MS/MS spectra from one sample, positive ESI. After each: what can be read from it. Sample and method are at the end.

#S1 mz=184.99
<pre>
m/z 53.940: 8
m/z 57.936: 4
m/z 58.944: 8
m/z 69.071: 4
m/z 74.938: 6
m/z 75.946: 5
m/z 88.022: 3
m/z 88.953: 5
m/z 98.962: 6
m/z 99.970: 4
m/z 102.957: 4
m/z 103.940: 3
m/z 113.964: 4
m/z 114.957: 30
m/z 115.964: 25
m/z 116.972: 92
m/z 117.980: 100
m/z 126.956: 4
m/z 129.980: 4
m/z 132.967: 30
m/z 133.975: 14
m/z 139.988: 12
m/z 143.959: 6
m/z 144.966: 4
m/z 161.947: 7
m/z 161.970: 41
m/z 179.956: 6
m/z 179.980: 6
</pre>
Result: Likely inorganic or metal-containing ion. Eluted at 0.2 min.

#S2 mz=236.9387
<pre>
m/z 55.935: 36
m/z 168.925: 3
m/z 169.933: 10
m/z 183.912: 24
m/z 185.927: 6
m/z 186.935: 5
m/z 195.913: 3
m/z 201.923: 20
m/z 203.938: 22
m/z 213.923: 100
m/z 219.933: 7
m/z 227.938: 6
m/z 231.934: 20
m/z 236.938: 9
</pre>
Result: Likely inorganic or metal-containing ion. Eluted at 0.2 min.

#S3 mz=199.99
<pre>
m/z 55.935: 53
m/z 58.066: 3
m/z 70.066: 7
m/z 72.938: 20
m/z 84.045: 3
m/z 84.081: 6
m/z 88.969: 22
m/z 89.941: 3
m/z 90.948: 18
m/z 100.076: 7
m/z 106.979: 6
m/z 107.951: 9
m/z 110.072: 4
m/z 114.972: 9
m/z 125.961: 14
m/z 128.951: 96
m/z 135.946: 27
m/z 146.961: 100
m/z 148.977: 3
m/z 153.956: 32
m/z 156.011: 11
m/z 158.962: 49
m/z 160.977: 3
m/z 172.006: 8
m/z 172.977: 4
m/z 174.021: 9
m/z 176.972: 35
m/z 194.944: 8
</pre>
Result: Likely inorganic or metal-containing ion. Eluted at 0.2 min.

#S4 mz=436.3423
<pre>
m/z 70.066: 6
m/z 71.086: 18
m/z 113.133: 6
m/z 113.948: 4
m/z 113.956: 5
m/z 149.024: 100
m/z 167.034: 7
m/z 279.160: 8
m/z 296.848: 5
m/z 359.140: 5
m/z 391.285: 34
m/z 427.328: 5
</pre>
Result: Small ions: 113.133 C8H17+. Eluted at 0.2 min.

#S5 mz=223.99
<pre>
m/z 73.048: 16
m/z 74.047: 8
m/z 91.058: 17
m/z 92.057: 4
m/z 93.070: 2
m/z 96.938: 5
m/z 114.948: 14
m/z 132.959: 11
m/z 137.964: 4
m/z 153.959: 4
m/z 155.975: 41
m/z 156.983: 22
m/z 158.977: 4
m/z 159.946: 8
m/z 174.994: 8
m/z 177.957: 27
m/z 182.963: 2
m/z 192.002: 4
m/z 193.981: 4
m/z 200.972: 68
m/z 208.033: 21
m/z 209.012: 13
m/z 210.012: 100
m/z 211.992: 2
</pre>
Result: Likely inorganic or metal-containing ion. Eluted at 0.2 min.

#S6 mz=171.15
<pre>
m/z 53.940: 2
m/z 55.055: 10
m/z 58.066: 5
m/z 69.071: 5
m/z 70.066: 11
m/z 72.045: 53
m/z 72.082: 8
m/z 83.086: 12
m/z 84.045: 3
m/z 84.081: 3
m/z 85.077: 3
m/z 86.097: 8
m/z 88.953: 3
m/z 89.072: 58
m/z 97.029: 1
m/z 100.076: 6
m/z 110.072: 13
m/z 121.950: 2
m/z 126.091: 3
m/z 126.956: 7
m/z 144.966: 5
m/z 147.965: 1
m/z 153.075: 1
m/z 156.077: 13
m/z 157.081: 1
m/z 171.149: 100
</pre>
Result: Small ions: 89.072 C3H9N2O+, 84.081 C5H10N+. Eluted at 0.3 min.

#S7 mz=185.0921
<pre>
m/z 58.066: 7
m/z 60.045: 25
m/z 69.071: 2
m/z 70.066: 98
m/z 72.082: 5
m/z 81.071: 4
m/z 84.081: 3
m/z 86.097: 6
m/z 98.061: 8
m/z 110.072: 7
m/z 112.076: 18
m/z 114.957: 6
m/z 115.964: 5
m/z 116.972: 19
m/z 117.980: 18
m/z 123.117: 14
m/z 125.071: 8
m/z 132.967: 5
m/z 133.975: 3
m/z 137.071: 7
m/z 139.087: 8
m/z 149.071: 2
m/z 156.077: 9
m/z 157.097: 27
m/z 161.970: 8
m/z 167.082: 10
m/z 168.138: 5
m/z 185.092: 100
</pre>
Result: Small ions: 167.082 C8H11N2O2+, 157.097 C7H13N2O2+, 156.077 C6H10N3O2+, 139.087 C7H11N2O+, 137.071 C7H9N2O+, 125.071 C6H9N2O+, 112.076 C6H10NO+, 110.072 C5H8N3+, 98.061 C5H8NO+, 86.097 C5H12N+. Eluted at 0.3 min.

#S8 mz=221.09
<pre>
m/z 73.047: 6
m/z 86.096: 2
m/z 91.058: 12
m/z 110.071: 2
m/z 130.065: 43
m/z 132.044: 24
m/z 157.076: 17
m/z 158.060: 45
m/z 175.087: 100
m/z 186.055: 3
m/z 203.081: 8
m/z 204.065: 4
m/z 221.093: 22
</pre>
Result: Unassigned. Eluted at 0.3 min.

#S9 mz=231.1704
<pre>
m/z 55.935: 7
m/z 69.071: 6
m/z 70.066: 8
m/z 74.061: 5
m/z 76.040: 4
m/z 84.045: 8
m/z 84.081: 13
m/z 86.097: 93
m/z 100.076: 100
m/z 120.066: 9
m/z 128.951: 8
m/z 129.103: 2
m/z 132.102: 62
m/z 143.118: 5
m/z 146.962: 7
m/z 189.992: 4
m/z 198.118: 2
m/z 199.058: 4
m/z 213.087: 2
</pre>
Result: Small ions: 132.102 C6H14NO2+, 120.066 C4H10NO3+, 100.076 C5H10NO+, 84.045 C4H6NO+. Eluted at 0.3 min.

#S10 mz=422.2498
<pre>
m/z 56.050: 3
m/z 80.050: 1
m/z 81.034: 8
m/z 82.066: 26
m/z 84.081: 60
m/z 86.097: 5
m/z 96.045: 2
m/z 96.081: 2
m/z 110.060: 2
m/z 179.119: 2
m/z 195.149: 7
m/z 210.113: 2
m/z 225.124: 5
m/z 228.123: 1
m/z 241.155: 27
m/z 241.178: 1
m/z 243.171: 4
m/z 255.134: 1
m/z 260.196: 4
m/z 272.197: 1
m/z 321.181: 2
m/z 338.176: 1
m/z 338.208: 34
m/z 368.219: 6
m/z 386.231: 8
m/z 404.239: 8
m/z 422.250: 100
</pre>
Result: Small ions: 86.097 C5H12N+. Eluted at 0.3 min.

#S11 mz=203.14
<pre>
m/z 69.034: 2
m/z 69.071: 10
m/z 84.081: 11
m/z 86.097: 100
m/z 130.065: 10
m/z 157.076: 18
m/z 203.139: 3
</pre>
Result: Small ions: 130.065 C9H8N+. Eluted at 0.4 min.

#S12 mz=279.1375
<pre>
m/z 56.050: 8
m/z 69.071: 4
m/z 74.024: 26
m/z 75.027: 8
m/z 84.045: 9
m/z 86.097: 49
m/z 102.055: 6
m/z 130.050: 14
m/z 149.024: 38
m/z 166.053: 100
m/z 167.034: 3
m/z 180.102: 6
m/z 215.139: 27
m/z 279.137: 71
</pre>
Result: Small ions: 130.050 C5H8NO3+, 102.055 C4H8NO2+, 86.097 C5H12N+, 84.045 C4H6NO+. Possible markers: 86.097 (leucine or isoleucine immonium). Eluted at 0.4 min.

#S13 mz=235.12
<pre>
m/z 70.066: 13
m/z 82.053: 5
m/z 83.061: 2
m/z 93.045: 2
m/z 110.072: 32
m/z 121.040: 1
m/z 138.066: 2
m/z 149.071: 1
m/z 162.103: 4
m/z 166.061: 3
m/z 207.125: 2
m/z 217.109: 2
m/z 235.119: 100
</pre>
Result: Small ions: 162.103 C9H12N3+, 138.066 C6H8N3O+, 110.072 C5H8N3+, 83.061 C4H7N2+. Possible markers: 110.072 (histidine immonium). Eluted at 0.4 min.

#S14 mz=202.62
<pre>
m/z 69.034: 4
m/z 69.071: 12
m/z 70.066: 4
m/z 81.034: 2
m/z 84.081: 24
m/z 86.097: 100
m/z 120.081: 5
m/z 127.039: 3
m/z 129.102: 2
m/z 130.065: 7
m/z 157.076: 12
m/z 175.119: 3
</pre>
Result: Not annotated. Eluted at 0.4 min.

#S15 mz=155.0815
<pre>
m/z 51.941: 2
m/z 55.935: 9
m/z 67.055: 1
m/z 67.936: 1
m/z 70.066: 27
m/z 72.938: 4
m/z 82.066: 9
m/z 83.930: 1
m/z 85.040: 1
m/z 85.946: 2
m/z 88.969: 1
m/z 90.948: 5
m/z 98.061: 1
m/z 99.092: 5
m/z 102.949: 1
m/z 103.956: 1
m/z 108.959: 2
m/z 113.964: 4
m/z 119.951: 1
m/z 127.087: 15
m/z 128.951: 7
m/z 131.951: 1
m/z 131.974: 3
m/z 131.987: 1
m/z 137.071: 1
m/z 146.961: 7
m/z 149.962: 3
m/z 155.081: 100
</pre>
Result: Small ions: 127.087 C6H11N2O+, 99.092 C5H11N2+. Eluted at 0.4 min.

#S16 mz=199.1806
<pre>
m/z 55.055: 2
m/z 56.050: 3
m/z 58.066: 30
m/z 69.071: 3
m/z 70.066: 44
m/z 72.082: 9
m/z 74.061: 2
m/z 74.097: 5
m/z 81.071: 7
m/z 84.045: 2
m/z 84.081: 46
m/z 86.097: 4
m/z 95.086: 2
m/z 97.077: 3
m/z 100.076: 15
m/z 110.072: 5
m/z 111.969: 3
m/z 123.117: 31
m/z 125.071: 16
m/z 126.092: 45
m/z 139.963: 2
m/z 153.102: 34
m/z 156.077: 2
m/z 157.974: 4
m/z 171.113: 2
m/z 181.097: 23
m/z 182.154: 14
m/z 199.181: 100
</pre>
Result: Small ions: 126.092 C7H12NO+, 123.117 C9H15+, 100.076 C5H10NO+, 97.077 C5H9N2+, 86.097 C5H12N+, 84.081 C5H10N+. Possible markers: 84.081 (lysine or pipecolate immonium). Eluted at 0.4 min.

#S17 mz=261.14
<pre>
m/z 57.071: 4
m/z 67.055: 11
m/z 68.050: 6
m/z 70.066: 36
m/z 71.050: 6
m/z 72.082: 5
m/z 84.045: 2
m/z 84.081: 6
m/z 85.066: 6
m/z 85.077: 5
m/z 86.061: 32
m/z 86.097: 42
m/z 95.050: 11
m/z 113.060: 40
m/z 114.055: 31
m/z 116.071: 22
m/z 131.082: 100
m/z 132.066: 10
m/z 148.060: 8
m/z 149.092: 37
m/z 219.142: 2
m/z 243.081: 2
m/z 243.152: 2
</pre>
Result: Small ions: 131.082 C5H11N2O2+, 116.071 C5H10NO2+, 114.055 C5H8NO2+, 86.097 C5H12N+, 84.081 C5H10N+. Possible markers: 86.097 (leucine or isoleucine immonium). Eluted at 0.5 min.

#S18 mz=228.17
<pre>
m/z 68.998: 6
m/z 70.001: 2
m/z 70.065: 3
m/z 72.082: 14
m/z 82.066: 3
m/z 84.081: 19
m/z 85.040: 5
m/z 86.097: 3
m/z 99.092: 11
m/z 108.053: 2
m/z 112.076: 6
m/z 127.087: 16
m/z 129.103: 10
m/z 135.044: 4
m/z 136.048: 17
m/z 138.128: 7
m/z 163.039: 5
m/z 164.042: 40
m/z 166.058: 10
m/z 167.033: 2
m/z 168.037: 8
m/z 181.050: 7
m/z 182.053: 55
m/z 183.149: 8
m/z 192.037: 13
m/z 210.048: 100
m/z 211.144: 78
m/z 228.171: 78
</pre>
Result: Small ions: 138.128 C9H16N+, 129.103 C6H13N2O+, 127.087 C6H11N2O+, 112.076 C6H10NO+, 99.092 C5H11N2+, 85.040 C3H5N2O+. Eluted at 0.5 min.

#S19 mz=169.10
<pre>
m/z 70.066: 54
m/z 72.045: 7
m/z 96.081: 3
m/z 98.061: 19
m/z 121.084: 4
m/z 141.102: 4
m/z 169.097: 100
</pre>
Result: Not annotated. Eluted at 0.5 min.

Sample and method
Source: Penicillium brevicompactum
Instrument: Q Exactive Plus
Preparation in this study: Fungal cultures extracted; UHPLC-HRMS with data-dependent MS2 on a Q Exactive Plus, C18 column.
Sample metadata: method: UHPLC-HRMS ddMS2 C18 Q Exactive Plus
Title: environmental fungi dataset 01
Tags: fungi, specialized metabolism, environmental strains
